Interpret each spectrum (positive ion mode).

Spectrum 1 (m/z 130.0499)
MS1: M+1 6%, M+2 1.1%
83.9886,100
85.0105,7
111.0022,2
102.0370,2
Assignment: Best ion formula, uncertain: C5H8NO3+. A better scan would help confirm this. Much of the strong signal is not assigned to this ion. RT = 672 s Collision energy 35.

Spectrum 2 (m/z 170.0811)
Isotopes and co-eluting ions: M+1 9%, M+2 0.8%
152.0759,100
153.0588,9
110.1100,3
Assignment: Best ion formula, uncertain: C8H12NO3+. Much of the strong signal is not assigned to this ion. RT = 732 s Collision energy 35.

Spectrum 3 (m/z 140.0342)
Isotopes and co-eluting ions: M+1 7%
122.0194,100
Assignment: Best ion formula, uncertain: C6H6NO3+. Much of the strong signal is not assigned to this ion. RT = 696 s Collision energy 35.

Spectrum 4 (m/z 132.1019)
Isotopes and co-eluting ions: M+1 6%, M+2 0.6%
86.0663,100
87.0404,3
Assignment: Best ion formula, uncertain: C6H14NO2+. Much of the strong signal is not assigned to this ion. RT = 726 s Collision energy 35.

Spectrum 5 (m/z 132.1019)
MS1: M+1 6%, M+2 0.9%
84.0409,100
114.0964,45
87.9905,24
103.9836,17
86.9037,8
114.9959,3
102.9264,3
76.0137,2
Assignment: Composition C6H14NO2+; not identified further. Much of the strong signal is not assigned to this ion. RT = 677 s Collision energy 35.

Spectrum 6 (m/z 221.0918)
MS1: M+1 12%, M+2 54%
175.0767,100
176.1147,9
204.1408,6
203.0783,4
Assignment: Best ion formula, uncertain: C11H13N2O3+. A better scan would help confirm this. RT = 738 s Collision energy 35.

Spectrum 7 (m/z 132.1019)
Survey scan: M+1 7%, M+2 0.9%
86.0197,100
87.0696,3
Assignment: Best ion formula, uncertain: C6H14NO2+. Much of the strong signal is not assigned to this ion. RT = 724 s Collision energy 35.

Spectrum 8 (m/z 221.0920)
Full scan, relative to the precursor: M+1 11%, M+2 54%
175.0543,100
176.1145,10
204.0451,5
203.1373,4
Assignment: Best ion formula, uncertain: C11H13N2O3+. A better scan would help confirm this. Much of the strong signal is not assigned to this ion. RT = 736 s Collision energy 35.

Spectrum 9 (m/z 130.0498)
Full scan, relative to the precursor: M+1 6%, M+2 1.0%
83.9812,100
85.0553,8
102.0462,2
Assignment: Best ion formula, uncertain: C5H8NO3+. A better scan would help confirm this. Much of the strong signal is not assigned to this ion. RT = 676 s Collision energy 35.

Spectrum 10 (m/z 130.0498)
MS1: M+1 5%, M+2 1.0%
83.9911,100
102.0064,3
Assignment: Best ion formula, uncertain: C5H8NO3+. A better scan would help confirm this. Much of the strong signal is not assigned to this ion. RT = 683 s Collision energy 35.

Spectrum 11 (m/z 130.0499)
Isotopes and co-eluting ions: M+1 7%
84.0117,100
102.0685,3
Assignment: Best ion formula, uncertain: C5H8NO3+. Much of the strong signal is not assigned to this ion. RT = 689 s Collision energy 35.

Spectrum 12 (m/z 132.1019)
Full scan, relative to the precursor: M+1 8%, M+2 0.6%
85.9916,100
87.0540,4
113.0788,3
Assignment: Best ion formula, uncertain: C6H14NO2+. Much of the strong signal is not assigned to this ion. RT = 730 s Collision energy 35.

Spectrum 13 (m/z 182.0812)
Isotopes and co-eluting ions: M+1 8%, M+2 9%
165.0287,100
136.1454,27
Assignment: Composition C9H12NO3+; not identified further. A better scan would help confirm this. Much of the strong signal is not assigned to this ion. RT = 686 s Collision energy 35.

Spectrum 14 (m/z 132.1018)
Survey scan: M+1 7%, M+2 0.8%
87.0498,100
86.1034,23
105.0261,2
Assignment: Best ion formula, uncertain: C6H14NO2+. Much of the strong signal is not assigned to this ion. RT = 692 s Collision energy 35.

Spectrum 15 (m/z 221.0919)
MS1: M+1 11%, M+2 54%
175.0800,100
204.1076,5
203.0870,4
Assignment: Best ion formula, uncertain: C11H13N2O3+. A better scan would help confirm this. Much of the strong signal is not assigned to this ion. RT = 734 s Collision energy 35.

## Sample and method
Listed for the study as a whole: Physcomitrium patens, blank sample
Instrument: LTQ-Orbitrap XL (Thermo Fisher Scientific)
This injection: organism: Physcomitrium patens; strain: Gransden; treatment: 18O treatment
Title: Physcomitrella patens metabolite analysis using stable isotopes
